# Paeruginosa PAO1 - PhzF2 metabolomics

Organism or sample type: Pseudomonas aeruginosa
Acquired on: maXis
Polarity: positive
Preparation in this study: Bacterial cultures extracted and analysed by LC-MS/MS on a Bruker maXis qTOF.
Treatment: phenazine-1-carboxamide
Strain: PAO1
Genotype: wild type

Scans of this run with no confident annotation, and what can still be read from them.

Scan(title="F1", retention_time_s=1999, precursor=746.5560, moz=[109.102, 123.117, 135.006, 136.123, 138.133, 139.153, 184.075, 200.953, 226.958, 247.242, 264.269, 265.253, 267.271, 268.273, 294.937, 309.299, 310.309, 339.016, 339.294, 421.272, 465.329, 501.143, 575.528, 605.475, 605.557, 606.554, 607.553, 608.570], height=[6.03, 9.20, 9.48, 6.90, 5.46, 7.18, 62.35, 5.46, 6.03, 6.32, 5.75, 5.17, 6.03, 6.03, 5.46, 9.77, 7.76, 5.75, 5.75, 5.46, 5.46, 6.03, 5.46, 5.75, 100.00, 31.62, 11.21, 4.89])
Fragments with one fitting formula: 123.117 C9H15+, 109.102 C8H13+. No confident formula. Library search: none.

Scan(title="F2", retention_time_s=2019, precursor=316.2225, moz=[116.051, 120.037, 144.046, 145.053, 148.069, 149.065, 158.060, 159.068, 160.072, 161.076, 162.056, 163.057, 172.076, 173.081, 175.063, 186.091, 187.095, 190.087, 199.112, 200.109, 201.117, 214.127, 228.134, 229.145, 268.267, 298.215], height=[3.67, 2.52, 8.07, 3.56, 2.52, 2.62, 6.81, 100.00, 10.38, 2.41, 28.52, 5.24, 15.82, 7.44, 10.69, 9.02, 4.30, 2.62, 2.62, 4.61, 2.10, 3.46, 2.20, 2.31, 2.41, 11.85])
Ranked ion formulas (unconfirmed): C15H30N3O4+ (score 0.55, explains 71%). If right, neutral C15H29N3O4, [M+H]+. Under C15H30N3O4+: peaks explained: 298.215 C15H28N3O3+, 172.076 C11H10NO+, 162.056 C9H8NO2+, 158.060 C10H8NO+, 144.046 C9H6NO+. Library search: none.

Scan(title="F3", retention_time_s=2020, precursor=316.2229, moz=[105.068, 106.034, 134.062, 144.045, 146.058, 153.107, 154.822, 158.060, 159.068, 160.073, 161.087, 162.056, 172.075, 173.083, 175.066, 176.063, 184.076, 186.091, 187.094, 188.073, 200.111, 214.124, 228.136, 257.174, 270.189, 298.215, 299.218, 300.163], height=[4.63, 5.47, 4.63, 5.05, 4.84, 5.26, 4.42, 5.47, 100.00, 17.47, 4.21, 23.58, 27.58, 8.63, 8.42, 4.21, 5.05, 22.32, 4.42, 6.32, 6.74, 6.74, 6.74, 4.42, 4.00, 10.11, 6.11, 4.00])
Ranked ion formulas (unconfirmed): C15H30N3O4+ (score 0.52, explains 63%). If right, neutral C15H29N3O4, [M+H]+. Under C15H30N3O4+: peaks explained: 298.215 C15H28N3O3+, 257.174 C14H25O4+, 228.136 C10H18N3O3+, 172.075 C11H10NO+, 162.056 C9H8NO2+, 158.060 C10H8NO+, 144.045 C9H6NO+, 134.062 C8H8NO+. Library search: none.
